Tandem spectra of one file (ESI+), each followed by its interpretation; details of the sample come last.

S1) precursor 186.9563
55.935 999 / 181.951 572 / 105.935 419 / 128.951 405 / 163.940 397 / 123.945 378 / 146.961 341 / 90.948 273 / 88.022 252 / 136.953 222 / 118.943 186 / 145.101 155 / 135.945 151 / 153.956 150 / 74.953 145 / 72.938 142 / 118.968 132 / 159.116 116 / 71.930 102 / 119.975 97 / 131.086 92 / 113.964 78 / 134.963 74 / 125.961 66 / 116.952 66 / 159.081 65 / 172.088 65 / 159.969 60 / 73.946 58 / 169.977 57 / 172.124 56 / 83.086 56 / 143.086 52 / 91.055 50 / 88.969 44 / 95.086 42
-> Reads as inorganic or metal-containing ion. It comes off at 8.9 min.

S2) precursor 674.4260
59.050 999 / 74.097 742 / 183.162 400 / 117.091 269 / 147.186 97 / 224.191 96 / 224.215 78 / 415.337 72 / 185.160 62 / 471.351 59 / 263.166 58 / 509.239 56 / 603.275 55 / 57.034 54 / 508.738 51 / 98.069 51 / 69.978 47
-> Fragments with one fitting formula: 117.091 C6H13O2+, 74.097 C4H12N+. It comes off at 8.9 min.

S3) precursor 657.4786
59.050 999 C3H7O+ / 117.091 174 C6H13O2+ / 74.097 157 / 124.891 66 / 447.956 52 / 399.002 40
-> Likely PPG (11), CC(O)COC(C)COC(C)COC(C)COC(C)COC(C)COC(C)COC(C)COC(C)COC(C)COC(C)CO (C33H68O12, [M+H]+). Class: Organooxygen compounds. This scan alone may not settle the call. It comes off at 8.9 min.
Ranked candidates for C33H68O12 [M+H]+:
PPG (11), CC(O)COC(C)COC(C)COC(C)COC(C)COC(C)COC(C)COC(C)COC(C)COC(C)COC(C)CO 86%
none of these 14%

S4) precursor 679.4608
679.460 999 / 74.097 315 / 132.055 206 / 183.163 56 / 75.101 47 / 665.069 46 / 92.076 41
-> Composition C33H68NaO12+; not identified further. Another ion of the same compound would help confirm this. It comes off at 8.9 min.

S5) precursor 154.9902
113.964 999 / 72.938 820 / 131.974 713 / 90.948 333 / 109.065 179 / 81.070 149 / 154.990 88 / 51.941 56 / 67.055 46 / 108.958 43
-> Reads as inorganic or metal-containing ion. It comes off at 8.9 min.

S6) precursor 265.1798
247.169 999 C16H23O2+ loss of H2O / 145.101 479 C11H13+ / 159.117 459 C12H15+ / 201.164 351 C15H21+ loss of CH2O2 + H2O / 191.107 307 C12H15O2+ loss of C4H10O / 205.122 175 C13H17O2+ loss of C3H8O / 131.086 140 C10H11+ / 219.174 107 C15H23O+ loss of CH2O2 / 163.112 92 C11H15O+ / 121.101 77 C9H13+ / 107.086 73 C8H11+ / 247.140 71 / 95.086 67 C7H11+ / 119.086 61 C9H11+ / 133.101 55 C10H13+ / 81.070 47 C6H9+
-> Ion C16H25O3+, likely [M+H]+ of C16H24O3; structure open. It comes off at 8.9 min.

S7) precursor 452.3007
74.097 999 C4H12N+ / 217.933 372 / 57.070 112 C4H9+ / 303.325 84 / 55.075 57 / 207.922 55 / 86.984 53 / 60.020 48 / 330.880 48
-> Tentative composition C25H42NO6+. This scan alone may not settle the call. It comes off at 9.0 min.

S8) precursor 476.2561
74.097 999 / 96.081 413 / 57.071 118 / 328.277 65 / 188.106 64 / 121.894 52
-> Fragments with one fitting formula: 96.081 C6H10N+, 74.097 C4H12N+. It comes off at 9.0 min.

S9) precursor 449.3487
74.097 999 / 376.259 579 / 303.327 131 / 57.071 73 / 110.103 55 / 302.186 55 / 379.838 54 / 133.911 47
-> Fragments with one fitting formula: 74.097 C4H12N+. Candidate ion formulas, none certain: C25H45N4O3+ (score 0.15, explains 30%). It comes off at 9.0 min.

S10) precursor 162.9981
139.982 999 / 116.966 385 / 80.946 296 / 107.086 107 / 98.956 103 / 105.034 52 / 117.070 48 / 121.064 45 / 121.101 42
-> Reads as inorganic or metal-containing ion. This scan alone may not settle the call. It comes off at 9.0 min.

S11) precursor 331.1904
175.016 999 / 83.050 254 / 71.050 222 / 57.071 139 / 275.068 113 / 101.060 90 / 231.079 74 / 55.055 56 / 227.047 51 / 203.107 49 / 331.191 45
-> Tentative composition C20H27O4+. Some main peaks are unassigned, so the spectrum may be mixed. It comes off at 9.1 min.

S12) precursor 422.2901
74.097 999 C4H12N+ / 57.070 132 C4H9+ / 303.326 69 / 136.011 51 / 119.121 48
-> Tentative composition C24H40NO5+. This scan alone may not settle the call. It comes off at 9.1 min.

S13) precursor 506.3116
74.097 999 C4H12N+ / 219.020 258 / 57.070 102 C4H9+ / 303.323 85 / 281.248 56 C18H33O2+ / 163.104 51 / 228.225 49 / 149.928 47 / 107.945 45 / 75.956 44
-> Tentative composition C28H44NO7+. Another ion of the same compound would help confirm this. It comes off at 9.1 min.

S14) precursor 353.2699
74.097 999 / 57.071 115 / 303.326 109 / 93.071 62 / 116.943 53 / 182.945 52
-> Fragments with one fitting formula: 74.097 C4H12N+. Candidate ion formulas, none certain: C22H33N4+ (score 0.17, explains 42%). It comes off at 9.1 min.

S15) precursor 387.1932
175.016 999 / 331.130 899 C17H19N2O5+ loss of C4H8 / 83.050 273 C5H7O+ / 275.068 227 C13H11N2O5+ / 71.050 198 C4H7O+ / 57.071 184 C4H9+ / 231.078 123 C12H11N2O3+ / 101.060 97 C5H9O2+ / 227.047 76 C12H7N2O3+ / 387.190 51 precursor / 74.097 50 C4H12N+
-> Tentative composition C21H27N2O5+. It comes off at 9.1 min.

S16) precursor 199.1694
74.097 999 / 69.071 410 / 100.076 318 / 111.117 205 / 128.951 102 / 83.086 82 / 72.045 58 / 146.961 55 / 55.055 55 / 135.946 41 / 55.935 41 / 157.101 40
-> Composition C12H23O2+; not identified further. Some main peaks are unassigned, so the spectrum may be mixed. It comes off at 9.1 min.

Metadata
Source given for the study: environmental samples
Mass spectrometer: Q Exactive
Preparation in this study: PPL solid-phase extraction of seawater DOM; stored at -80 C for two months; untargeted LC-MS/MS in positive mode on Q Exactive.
Method: LC-MS/MS positive mode, Q Exactive
Setting: CTD cast seawater
Material: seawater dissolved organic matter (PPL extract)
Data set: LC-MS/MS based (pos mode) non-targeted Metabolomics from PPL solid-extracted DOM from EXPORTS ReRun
Keywords: dom, EXPORTS, Marine Metabolomics
MassIVE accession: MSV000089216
